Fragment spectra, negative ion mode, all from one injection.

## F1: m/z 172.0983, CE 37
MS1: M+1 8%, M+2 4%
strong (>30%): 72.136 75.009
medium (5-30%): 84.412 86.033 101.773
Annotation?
Ion C8H14NO3-, likely [M-H]- of C8H15NO3; structure open. Some main peaks are unassigned, so the spectrum may be mixed. Retention time: 658 s.

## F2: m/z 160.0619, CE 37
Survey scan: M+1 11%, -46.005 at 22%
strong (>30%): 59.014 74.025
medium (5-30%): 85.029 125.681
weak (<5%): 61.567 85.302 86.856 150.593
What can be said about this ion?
Composition C6H10NO4-; not identified further. Confidence 1.00. Retention time: 675 s.

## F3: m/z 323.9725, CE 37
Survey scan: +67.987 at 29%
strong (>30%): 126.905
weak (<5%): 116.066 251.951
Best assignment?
Reads as inorganic or metal-containing ion. Confidence 0.65. Retention time: 679 s.

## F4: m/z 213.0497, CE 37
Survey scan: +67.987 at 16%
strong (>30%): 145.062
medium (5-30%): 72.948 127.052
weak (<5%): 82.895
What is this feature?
[M-H+HCOONa]- of C5H10N2O3; best candidate, uncertain: Glutamine, NC(=O)CCC(N)C(=O)O. This ion alone may not settle the call. Confidence 0.63. Retention time: 680 s.

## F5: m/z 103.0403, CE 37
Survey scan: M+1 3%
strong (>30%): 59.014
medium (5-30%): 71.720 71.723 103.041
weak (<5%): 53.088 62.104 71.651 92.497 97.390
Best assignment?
Composition C4H7O3-; not identified further. A better scan would help confirm this. Confidence 0.97. Retention time: 682 s.

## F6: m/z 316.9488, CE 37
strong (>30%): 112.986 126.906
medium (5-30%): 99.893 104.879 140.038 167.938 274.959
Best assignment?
Reads as inorganic or metal-containing ion. Confidence 0.65. The spectrum may be mixed. Retention time: 684 s.

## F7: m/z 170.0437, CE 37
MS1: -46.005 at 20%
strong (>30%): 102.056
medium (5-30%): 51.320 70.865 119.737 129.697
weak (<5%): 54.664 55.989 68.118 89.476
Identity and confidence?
Composition C5H9NNaO4-; not identified further. This ion alone may not settle the call. Confidence 0.91. Retention time: 691 s.

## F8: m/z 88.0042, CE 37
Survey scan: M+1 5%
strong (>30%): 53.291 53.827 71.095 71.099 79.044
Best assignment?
Composition C2H2NO3-; not identified further. Some main peaks are unassigned, so the spectrum may be mixed. Retention time: 692 s.

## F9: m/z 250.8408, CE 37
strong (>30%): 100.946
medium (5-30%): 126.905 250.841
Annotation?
Reads as inorganic or metal-containing ion. Confidence 0.65. Retention time: 703 s.

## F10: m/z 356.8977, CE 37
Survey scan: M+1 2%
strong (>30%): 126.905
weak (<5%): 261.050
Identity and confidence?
Reads as inorganic or metal-containing ion. Confidence 0.65. Retention time: 708 s.

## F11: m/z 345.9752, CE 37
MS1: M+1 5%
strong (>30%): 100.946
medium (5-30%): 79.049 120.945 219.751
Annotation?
Reads as inorganic or metal-containing ion. Confidence 0.65. Retention time: 718 s.

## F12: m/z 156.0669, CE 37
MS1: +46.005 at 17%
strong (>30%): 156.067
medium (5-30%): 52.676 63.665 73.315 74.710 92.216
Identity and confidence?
Best ion formula, uncertain: C7H10NO3-. This ion alone may not settle the call. Retention time: 718 s.

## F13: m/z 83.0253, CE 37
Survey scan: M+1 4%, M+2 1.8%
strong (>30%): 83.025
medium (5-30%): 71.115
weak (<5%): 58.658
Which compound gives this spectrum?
Best ion formula, uncertain: C3H3N2O-. A better scan would help confirm this. Retention time: 723 s.

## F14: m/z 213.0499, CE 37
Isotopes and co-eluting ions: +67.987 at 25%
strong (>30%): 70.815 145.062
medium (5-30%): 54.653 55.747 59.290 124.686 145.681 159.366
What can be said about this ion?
Ion C6H10N2NaO5-, likely [M-H+HCOONa]- of C5H10N2O3; structure open. This ion alone may not settle the call. Confidence 0.79. Retention time: 731 s.

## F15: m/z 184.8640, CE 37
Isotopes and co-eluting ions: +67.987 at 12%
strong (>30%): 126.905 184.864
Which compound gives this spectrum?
Reads as inorganic or metal-containing ion. Confidence 0.65. Retention time: 732 s.

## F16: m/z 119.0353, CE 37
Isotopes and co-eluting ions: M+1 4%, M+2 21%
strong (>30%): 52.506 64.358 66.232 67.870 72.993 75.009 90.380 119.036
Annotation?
Precursor loses C2H6O to 72.993. Composition C4H7O4-; not identified further. Some main peaks are unassigned, so the spectrum may be mixed. Retention time: 739 s.

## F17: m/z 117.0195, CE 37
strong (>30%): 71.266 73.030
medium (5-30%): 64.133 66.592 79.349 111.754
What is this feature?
Precursor loses CO2 to 73.030. Ion C4H5O4-, likely [M-H]- of C4H6O4; structure open. A better scan would help confirm this. Confidence 0.89. The spectrum may be mixed. Retention time: 746 s.
Structure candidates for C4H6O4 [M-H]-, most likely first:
- Succinic acid, O=C(O)CCC(=O)O, p=33%
- Methylmalonic acid, CC(C(=O)O)C(=O)O, p=5%
- not listed, p=62%

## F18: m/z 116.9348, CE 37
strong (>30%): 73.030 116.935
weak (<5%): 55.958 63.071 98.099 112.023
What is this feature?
Best ion formula, uncertain: C3H2Br-. The spectrum may be mixed. Retention time: 749 s.

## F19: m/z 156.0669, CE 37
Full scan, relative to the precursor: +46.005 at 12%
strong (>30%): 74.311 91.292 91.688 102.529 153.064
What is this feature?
Best ion formula, uncertain: C7H10NO3-. This ion alone may not settle the call. Some main peaks are unassigned, so the spectrum may be mixed. Retention time: 761 s.

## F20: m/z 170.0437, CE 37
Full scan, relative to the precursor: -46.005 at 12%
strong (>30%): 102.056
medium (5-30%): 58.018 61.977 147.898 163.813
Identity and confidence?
Best ion formula, uncertain: C5H9NNaO4-. This ion alone may not settle the call. Confidence 0.87. Retention time: 766 s.

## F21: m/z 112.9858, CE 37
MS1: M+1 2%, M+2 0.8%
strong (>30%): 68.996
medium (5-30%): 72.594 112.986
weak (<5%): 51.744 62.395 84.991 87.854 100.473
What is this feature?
Precursor loses CO2 to 68.996. [M-H]- of C2HF3O2; a weak lead is Trifluoroacetic acid, O=C(O)C(F)(F)F or something close to it. Confidence 0.52. Retention time: 771 s.
Structure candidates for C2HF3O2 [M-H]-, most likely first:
- Trifluoroacetic acid, O=C(O)C(F)(F)F, p=48%
- not listed, p=52%

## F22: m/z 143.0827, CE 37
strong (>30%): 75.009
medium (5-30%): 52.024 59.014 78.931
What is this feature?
Best ion formula, uncertain: C6H11N2O2-. Some main peaks are unassigned, so the spectrum may be mixed. The spectrum may be mixed. Retention time: 771 s.

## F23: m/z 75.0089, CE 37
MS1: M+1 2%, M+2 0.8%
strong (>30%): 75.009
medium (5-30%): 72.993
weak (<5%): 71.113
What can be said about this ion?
Composition C2H3O3-; not identified further. A better scan would help confirm this. Retention time: 773 s.

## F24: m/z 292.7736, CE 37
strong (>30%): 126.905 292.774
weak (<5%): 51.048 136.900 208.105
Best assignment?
Reads as inorganic or metal-containing ion. Confidence 0.65. Retention time: 773 s.

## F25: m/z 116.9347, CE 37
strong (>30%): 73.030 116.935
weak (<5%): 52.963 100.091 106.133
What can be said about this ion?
Best ion formula, uncertain: C3H2Br-. Retention time: 774 s.

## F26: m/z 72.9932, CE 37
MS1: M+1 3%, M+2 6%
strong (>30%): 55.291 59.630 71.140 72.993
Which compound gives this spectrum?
Best ion formula, uncertain: C2HO3-. May be an in-source fragment. Some main peaks are unassigned, so the spectrum may be mixed. Retention time: 777 s.

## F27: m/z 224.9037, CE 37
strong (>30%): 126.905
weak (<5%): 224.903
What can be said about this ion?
Reads as inorganic or metal-containing ion. Confidence 0.65. Retention time: 779 s.

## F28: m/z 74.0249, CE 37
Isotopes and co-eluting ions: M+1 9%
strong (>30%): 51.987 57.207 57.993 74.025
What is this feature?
Ion C2H4NO2-, likely [M-H]- of C2H5NO2; structure open. Retention time: 780 s.

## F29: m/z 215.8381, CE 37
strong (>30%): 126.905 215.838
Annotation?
Reads as inorganic or metal-containing ion. Confidence 0.65. Retention time: 782 s.

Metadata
Source: Mus musculus
Acquired on: Thermo Q Exactive Plus Orbitrap
Run details: treatment: 5 mM glutamine resupply after glutamine-free medium; time: 60 min after glutamine; genotype: GLS2 knockout; material: primary hepatocytes; chromatography: Other; HILICpak VT50 2D column (150 mm x 2.0 mm, 5 µm particle size, Shodex, Japan)
Data set: GLS2KO vs WT mouse hepatocytes
Accession: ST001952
